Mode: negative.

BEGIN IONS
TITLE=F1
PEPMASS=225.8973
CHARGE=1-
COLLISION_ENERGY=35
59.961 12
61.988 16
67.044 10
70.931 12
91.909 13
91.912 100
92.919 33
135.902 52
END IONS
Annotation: Likely inorganic or metal-containing ion. RT 2.8 min.

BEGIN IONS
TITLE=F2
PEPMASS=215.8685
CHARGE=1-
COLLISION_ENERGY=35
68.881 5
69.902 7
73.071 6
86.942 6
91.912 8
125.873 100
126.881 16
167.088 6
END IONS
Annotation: Likely inorganic or metal-containing ion. RT 2.8 min.

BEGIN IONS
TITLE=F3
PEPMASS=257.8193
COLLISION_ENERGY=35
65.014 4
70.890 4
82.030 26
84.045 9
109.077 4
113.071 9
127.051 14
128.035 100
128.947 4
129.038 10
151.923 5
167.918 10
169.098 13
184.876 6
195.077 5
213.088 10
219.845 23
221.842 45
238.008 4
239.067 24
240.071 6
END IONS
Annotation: Likely inorganic or metal-containing ion. This scan alone may not settle the call. The spectrum may be mixed. RT 2.8 min.

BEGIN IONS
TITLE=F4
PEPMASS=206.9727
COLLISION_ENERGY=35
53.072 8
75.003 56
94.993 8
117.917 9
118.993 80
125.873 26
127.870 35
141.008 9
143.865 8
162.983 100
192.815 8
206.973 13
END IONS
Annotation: Likely inorganic or metal-containing ion. This scan alone may not settle the call. RT 2.8 min.

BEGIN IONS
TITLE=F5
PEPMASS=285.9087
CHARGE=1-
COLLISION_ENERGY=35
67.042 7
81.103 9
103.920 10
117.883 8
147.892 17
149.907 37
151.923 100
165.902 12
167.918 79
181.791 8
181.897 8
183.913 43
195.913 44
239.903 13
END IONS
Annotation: Likely inorganic or metal-containing ion. RT 2.8 min.

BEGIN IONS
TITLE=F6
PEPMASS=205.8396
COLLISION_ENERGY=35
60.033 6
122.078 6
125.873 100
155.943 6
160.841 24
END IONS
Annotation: Likely inorganic or metal-containing ion. RT 2.9 min.

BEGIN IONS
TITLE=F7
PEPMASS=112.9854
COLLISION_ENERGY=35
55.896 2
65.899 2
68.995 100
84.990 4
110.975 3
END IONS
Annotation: [M-H]- of C2HF3O2, probably Trifluoroacetic acid, O=C(O)C(F)(F)F. Class: Carboxylic acids and derivatives. RT 2.8 min.
Peak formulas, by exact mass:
68.995 = CF3-
Possible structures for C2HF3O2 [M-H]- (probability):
Trifluoroacetic acid, O=C(O)C(F)(F)F, p=0.77
something else, p=0.23

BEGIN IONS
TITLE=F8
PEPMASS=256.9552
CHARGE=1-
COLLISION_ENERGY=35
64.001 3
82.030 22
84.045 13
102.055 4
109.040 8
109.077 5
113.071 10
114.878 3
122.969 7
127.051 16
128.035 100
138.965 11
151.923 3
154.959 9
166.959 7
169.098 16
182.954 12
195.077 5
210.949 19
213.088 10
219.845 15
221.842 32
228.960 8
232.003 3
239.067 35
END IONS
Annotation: Likely inorganic or metal-containing ion. This scan alone may not settle the call. The spectrum may be mixed. RT 2.8 min.

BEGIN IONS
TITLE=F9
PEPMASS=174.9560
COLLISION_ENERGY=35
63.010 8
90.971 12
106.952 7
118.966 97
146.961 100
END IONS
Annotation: Reads as calcium adduct ion (CaC3H3O6-). RT 2.8 min.

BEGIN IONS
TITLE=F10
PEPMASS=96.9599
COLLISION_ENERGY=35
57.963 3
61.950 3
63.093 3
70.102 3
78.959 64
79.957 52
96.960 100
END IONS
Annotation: Likely inorganic or metal-containing ion. This scan alone may not settle the call. RT 2.9 min.

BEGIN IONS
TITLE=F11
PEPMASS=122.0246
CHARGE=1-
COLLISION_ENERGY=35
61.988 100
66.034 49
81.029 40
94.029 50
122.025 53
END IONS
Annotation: Best ion formula, uncertain: C6H4NO2-. This scan alone may not settle the call. RT 2.8 min.

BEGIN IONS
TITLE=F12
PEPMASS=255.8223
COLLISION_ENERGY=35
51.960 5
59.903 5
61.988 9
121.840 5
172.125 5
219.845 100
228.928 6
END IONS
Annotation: Likely inorganic or metal-containing ion. RT 2.8 min.

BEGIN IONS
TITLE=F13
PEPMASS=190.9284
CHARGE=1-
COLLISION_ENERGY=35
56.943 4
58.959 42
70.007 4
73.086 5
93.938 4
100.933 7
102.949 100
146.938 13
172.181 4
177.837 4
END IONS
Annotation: Likely inorganic or metal-containing ion. RT 2.8 min.

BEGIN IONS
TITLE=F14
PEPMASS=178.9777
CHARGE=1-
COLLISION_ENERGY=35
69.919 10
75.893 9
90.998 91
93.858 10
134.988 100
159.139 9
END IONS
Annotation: Likely inorganic or metal-containing ion. RT 2.8 min.

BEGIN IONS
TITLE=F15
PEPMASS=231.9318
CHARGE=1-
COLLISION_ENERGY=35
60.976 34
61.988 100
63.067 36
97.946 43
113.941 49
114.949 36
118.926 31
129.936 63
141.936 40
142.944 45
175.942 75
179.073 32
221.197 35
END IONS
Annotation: Likely inorganic or metal-containing ion. RT 2.9 min.

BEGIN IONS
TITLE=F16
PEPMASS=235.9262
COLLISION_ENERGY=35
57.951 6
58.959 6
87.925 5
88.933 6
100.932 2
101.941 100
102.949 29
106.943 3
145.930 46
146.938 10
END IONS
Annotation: Likely inorganic or metal-containing ion. RT 2.8 min.

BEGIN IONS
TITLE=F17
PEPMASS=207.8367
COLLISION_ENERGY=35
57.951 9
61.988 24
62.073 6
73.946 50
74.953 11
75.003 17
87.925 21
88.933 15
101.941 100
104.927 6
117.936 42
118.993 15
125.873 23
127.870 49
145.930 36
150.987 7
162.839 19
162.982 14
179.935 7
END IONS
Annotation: Likely inorganic or metal-containing ion. The spectrum may be mixed. RT 2.8 min.

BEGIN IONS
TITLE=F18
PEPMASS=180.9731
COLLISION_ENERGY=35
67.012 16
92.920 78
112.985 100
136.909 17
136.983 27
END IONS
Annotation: Likely inorganic or metal-containing ion. RT 2.8 min.

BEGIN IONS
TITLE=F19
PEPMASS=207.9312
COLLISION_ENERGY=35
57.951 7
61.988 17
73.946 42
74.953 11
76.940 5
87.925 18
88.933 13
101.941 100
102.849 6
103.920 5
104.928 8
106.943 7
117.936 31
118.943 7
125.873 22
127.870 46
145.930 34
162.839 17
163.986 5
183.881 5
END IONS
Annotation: Likely inorganic or metal-containing ion. RT 2.8 min.

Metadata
Organism or sample type: Vibrio cholerae
Acquired on: Thermo Fusion Orbitrap
Method: rp neg
Strain: N16961 background
Material: bacterial cells
Run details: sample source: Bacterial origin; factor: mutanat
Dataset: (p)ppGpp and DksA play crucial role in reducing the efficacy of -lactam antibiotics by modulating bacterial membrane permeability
